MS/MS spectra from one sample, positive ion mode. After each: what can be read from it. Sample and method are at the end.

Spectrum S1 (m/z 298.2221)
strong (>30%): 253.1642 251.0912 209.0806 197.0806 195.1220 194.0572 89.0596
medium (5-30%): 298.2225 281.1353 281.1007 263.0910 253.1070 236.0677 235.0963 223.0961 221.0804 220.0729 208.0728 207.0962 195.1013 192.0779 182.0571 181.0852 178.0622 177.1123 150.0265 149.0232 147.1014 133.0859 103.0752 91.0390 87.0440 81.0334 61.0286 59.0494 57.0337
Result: Ion formula C13H32NO6+; adduct and structure open. A better scan would help confirm this. Much of the strong signal is not assigned to this ion. RT = 2.2 min

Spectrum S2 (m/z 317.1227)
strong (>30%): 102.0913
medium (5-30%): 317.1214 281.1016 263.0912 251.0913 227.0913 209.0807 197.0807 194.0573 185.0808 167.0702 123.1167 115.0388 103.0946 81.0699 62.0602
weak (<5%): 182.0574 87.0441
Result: C14H21O8+; most likely C14H20O8 as [M+H]+. No structure assigned. RT = 2.2 min

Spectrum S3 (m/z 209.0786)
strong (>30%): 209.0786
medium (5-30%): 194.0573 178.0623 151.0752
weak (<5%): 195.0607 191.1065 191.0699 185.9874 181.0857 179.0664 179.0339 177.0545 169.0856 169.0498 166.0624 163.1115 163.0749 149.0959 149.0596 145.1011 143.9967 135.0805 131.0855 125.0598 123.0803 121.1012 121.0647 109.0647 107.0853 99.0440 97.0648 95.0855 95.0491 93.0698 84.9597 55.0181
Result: Low-mass fragments fit 125.0598 C7H9O2+, 123.0803 C8H11O+, 109.0647 C7H9O+, 107.0853 C8H11+, 99.0440 C5H7O2+, 97.0648 C6H9O+, 95.0855 C7H11+, 95.0491 C6H7O+, 93.0698 C7H9+, 55.0181 C3H3O+. No formula scored well. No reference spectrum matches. RT = 2.1 min

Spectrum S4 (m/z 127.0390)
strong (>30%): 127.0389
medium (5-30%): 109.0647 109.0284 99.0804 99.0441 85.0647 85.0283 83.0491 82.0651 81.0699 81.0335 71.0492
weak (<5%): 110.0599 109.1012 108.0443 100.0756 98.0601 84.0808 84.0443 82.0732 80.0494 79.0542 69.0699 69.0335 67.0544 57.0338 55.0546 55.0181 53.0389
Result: Ion formula C6H7O3+; adduct and structure open. RT = 2.2 min.
Peak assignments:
m/z 53.0389 C4H5+ (loss of C2H2O3)
m/z 55.0181 C3H3O+ (loss of C3H4O2)
m/z 55.0546 C4H7+ (loss of C2O3)
m/z 57.0338 C3H5O+ (loss of C3H2O2)
m/z 69.0335 C4H5O+ (loss of C2H2O2)
m/z 71.0492 C4H7O+ (loss of C2O2)
m/z 81.0335 C5H5O+ (loss of CH2O2)
m/z 83.0491 C5H7O+ (loss of CO2)
m/z 85.0283 C4H5O2+ (loss of C2H2O)
m/z 99.0441 C5H7O2+ (loss of CO)
m/z 109.0284 C6H5O2+ (loss of H2O)
m/z 127.0389 C6H7O3+ precursor

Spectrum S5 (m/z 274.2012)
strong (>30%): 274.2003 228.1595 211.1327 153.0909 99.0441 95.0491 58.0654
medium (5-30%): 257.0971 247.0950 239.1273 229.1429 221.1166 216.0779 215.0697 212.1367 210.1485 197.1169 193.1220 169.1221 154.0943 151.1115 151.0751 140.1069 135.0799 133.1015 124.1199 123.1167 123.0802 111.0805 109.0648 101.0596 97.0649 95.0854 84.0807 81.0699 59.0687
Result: Ion formula probably C14H28NO4+. RT = 2.3 min.
Peak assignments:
m/z 81.0699 C6H9+
m/z 95.0491 C6H7O+
m/z 95.0854 C7H11+
m/z 97.0649 C6H9O+
m/z 99.0441 C5H7O2+
m/z 101.0596 C5H9O2+
m/z 109.0648 C7H9O+
m/z 111.0805 C7H11O+
m/z 123.0802 C8H11O+
m/z 123.1167 C9H15+
m/z 133.1015 C10H13+
m/z 135.0799 C9H11O+
m/z 169.1221 C10H17O2+
m/z 193.1220 C12H17O2+ (loss of C2H11NO2)
m/z 197.1169 C11H17O3+ (loss of C3H11NO)
m/z 210.1485 C12H20NO2+ (loss of C2H8O2)
m/z 211.1327 C12H19O3+ (loss of C2H9NO)
m/z 228.1595 C12H22NO3+ (loss of C2H6O)
m/z 229.1429 C12H21O4+ (loss of C2H7N)
m/z 274.2003 C14H28NO4+ precursor

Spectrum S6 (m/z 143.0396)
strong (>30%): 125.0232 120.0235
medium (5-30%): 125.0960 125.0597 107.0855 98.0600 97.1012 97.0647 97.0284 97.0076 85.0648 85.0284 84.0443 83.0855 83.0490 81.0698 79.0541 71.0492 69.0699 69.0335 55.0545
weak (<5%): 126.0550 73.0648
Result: Low-mass fragments fit 98.0600 C5H8NO+, 97.0647 C6H9O+, 84.0443 C4H6NO+, 83.0490 C5H7O+, 81.0698 C6H9+, 79.0541 C6H7+, 71.0492 C4H7O+, 69.0699 C5H9+, 69.0335 C4H5O+. No formula scored well. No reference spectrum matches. RT = 2.3 min

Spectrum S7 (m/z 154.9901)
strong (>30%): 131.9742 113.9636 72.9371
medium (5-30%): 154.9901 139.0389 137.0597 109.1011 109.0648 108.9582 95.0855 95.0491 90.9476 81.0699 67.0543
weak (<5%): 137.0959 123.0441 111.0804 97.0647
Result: Reads as inorganic or metal-containing ion. RT = 2.2 min

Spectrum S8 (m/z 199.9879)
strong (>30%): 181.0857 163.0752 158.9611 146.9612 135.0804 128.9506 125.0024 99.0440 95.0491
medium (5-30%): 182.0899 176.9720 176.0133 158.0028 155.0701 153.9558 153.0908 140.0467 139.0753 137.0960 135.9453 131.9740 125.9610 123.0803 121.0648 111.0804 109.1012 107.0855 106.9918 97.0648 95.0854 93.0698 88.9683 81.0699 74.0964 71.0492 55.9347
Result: Likely iron adduct ion: FeC5H8N2O3+. RT = 2.1 min

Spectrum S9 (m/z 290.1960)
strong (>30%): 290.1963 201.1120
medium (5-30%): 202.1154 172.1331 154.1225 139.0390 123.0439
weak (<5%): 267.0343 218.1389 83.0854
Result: Ion formula probably C14H28NO5+. RT = 2.2 min.
Peak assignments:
m/z 83.0854 C6H11+
m/z 123.0439 C7H7O2+
m/z 139.0390 C7H7O3+
m/z 154.1225 C9H16NO+
m/z 172.1331 C9H18NO2+
m/z 201.1120 C10H17O4+ (loss of C4H11NO)
m/z 218.1389 C10H20NO4+ (loss of C4H8O)
m/z 290.1963 C14H28NO5+ precursor

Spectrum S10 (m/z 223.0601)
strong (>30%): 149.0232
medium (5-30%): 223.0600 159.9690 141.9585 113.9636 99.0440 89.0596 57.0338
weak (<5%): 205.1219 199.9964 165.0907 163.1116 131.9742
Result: Ion formula probably C11H11O5+. RT = 2.2 min.
Peak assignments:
m/z 57.0338 C3H5O+
m/z 99.0440 C5H7O2+
m/z 149.0232 C8H5O3+ (loss of C3H6O2)
m/z 223.0600 C11H11O5+ precursor

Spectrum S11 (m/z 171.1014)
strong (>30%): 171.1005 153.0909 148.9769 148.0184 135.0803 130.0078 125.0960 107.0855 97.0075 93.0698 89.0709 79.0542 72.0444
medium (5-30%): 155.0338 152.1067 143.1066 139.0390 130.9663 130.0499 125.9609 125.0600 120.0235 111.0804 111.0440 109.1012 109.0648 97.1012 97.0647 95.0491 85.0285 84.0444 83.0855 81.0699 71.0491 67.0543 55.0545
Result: C9H15O3+; most likely C9H14O3 as [M+H]+. No structure assigned. RT = 2.3 min.
Peak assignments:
m/z 55.0545 C4H7+
m/z 67.0543 C5H7+
m/z 71.0491 C4H7O+
m/z 79.0542 C6H7+ (loss of C3H8O3)
m/z 81.0699 C6H9+ (loss of C3H6O3)
m/z 83.0855 C6H11+ (loss of C3H4O3)
m/z 85.0285 C4H5O2+ (loss of C5H10O)
m/z 93.0698 C7H9+ (loss of C2H6O3)
m/z 95.0491 C6H7O+ (loss of C3H8O2)
m/z 97.0647 C6H9O+ (loss of C3H6O2)
m/z 97.1012 C7H13+ (loss of C2H2O3)
m/z 107.0855 C8H11+ (loss of CH2O2 + H2O)
m/z 109.0648 C7H9O+ (loss of C2H6O2)
m/z 109.1012 C8H13+ (loss of CH2O3)
m/z 111.0440 C6H7O2+ (loss of C3H8O)
m/z 111.0804 C7H11O+ (loss of C2H4O2)
m/z 125.0600 C7H9O2+ (loss of C2H6O)
m/z 125.0960 C8H13O+ (loss of CH2O2)
m/z 135.0803 C9H11O+ (loss of 2 H2O)
m/z 143.1066 C8H15O2+ (loss of CO)
m/z 153.0909 C9H13O2+ (loss of H2O)
m/z 171.1005 C9H15O3+ precursor

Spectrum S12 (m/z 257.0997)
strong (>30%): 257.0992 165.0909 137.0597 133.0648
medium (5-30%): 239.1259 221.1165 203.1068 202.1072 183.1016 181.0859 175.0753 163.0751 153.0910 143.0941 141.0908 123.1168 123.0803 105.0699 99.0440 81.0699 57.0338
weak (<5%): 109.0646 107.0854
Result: Ion formula probably C10H18NaO6+. This ion alone may not settle the call. RT = 2.4 min.
Peak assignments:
m/z 57.0338 C3H5O+
m/z 81.0699 C6H9+
m/z 99.0440 C5H7O2+
m/z 105.0699 C8H9+
m/z 107.0854 C8H11+
m/z 109.0646 C7H9O+
m/z 123.0803 C8H11O+
m/z 133.0648 C9H9O+
m/z 137.0597 C8H9O2+
m/z 141.0908 C8H13O2+
m/z 153.0910 C9H13O2+
m/z 163.0751 C10H11O2+ (loss of H7NaO4)
m/z 165.0909 C10H13O2+ (loss of H5NaO4)
m/z 181.0859 C10H13O3+ (loss of H5NaO3)
m/z 183.1016 C10H15O3+ (loss of H3NaO3)
m/z 257.0992 C10H18NaO6+ precursor

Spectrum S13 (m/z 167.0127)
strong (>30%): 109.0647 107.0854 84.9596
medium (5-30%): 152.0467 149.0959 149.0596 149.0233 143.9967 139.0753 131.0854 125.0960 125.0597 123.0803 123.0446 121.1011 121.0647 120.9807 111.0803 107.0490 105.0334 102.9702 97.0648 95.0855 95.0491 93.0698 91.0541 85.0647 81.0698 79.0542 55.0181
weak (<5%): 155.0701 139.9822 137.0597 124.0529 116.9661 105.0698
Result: Reads as inorganic or metal-containing ion. A better scan would help confirm this. RT = 2.3 min

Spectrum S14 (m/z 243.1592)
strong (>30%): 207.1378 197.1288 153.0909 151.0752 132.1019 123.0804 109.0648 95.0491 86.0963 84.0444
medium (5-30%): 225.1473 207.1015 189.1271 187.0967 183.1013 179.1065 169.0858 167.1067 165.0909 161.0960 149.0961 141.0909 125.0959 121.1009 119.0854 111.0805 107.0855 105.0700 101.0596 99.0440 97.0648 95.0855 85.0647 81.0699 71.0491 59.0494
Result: Losses from the precursor: 2 H2O to 207.1378, 3 H2O to 189.1271, C4H8 to 187.0967. Low-mass fragments fit 167.1067 C10H15O2+, 141.0909 C8H13O2+, 125.0959 C8H13O+, 123.0804 C8H11O+, 121.1009 C9H13+, 111.0805 C7H11O+, 109.0648 C7H9O+, 107.0855 C8H11+, 101.0596 C5H9O2+, 99.0440 C5H7O2+, 97.0648 C6H9O+, 95.0855 C7H11+, 95.0491 C6H7O+, 86.0963 C5H12N+, 85.0647 C5H9O+, 81.0699 C6H9+, 71.0491 C4H7O+, 59.0494 C3H7O+. No formula scored well. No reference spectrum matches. RT = 2.3 min

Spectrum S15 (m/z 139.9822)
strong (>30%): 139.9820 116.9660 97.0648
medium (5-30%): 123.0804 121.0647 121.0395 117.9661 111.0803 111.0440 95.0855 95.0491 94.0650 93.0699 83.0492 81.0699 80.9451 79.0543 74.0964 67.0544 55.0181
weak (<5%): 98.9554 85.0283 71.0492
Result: No formula scored well. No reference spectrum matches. RT = 2.2 min

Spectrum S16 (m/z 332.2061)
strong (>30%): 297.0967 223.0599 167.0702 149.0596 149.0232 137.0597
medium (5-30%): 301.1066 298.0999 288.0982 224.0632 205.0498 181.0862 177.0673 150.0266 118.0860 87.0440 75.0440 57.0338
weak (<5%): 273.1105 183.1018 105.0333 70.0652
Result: Ion formula probably C16H30NO6+. RT = 2.2 min.
Peak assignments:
m/z 57.0338 C3H5O+
m/z 70.0652 C4H8N+
m/z 75.0440 C3H7O2+
m/z 87.0440 C4H7O2+
m/z 105.0333 C7H5O+
m/z 118.0860 C5H12NO2+
m/z 137.0597 C8H9O2+
m/z 149.0232 C8H5O3+
m/z 149.0596 C9H9O2+
m/z 167.0702 C9H11O3+
m/z 181.0862 C10H13O3+
m/z 183.1018 C10H15O3+

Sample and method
Source given for the study: built environment
Instrument: Q Exactive
Surface location: stair_handrail
Material: metal surface swab
Method: C18 positive ESI Q Exactive Plus
Setting: teaching building
Extract: 50% ethanol
Dataset: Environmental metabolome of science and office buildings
Keywords: built environment
